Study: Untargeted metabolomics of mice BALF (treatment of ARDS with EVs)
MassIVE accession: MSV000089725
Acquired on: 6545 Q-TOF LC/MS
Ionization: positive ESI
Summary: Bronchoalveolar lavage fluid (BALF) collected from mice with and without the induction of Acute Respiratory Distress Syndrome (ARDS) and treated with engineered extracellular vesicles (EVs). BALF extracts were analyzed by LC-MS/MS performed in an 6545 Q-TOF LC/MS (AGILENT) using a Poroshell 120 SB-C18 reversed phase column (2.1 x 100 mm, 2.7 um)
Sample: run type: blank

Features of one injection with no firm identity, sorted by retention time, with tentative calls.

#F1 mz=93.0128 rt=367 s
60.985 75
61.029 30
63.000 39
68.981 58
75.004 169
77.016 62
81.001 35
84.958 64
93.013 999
Tentative composition CH5N2OS+. A better scan would help confirm this.

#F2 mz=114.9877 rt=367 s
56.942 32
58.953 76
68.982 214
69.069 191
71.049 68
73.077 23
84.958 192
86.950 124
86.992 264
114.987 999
Reads as inorganic or metal-containing ion. Estimated probability 0.80.

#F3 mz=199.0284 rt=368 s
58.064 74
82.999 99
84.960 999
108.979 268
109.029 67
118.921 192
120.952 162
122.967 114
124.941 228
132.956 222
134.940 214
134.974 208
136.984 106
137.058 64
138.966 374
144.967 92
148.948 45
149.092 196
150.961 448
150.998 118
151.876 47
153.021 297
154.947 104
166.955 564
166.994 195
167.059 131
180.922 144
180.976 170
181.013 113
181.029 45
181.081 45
Reads as inorganic or metal-containing ion. A better scan would help confirm this. Estimated probability 0.75.

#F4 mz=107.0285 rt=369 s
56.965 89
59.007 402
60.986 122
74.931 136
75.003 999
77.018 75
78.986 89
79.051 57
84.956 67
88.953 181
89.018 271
Losses from the precursor: H2O to 89.018, CH4O to 75.003, C2H6O to 60.986. No formula scored well. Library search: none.

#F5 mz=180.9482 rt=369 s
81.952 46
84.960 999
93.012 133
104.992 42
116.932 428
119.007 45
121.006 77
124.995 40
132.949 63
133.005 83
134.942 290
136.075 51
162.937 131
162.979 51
Reads as inorganic or metal-containing ion. Estimated probability 0.80.

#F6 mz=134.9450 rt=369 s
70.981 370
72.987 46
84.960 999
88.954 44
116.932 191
Reads as inorganic or metal-containing ion. Estimated probability 0.80.

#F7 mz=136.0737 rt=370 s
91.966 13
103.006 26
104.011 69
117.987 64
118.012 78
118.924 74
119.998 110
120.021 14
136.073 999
Ion formula C6H11NNaO+; adduct and structure open. This ion alone may not settle the call.

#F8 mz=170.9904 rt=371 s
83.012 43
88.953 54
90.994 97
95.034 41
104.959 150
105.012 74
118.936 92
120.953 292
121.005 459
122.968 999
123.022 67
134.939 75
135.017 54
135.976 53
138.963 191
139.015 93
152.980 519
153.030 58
Reads as inorganic or metal-containing ion. Estimated probability 0.80.

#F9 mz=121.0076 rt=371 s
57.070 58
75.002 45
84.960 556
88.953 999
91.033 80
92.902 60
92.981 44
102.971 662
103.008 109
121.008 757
Reads as inorganic or metal-containing ion. Estimated probability 0.80.

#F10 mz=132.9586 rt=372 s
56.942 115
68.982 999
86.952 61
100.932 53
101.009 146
Reads as inorganic or metal-containing ion. Estimated probability 0.80.

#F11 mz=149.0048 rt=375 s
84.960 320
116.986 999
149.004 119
Reads as inorganic or metal-containing ion. Estimated probability 0.80.

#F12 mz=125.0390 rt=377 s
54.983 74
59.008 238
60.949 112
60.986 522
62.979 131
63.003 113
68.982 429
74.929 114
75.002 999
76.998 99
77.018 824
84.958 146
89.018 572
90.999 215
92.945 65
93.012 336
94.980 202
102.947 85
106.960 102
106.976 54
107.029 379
Probably not a sample metabolite as such: aluminium adduct ion, AlC2H10O4+. Estimated probability 0.68.

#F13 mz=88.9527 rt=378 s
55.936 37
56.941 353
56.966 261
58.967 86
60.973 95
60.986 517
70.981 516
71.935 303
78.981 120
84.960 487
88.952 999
Reads as inorganic or metal-containing ion. Estimated probability 0.80.

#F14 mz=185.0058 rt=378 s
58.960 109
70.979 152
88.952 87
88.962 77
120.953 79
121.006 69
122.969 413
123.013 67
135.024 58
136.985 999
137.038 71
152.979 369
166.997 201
Reads as inorganic or metal-containing ion. Estimated probability 0.80.

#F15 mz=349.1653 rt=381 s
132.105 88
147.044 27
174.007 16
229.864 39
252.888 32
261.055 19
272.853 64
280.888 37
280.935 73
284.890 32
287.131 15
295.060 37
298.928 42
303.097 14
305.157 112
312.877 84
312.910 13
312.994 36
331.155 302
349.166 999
Tentative composition C19H25O6+.
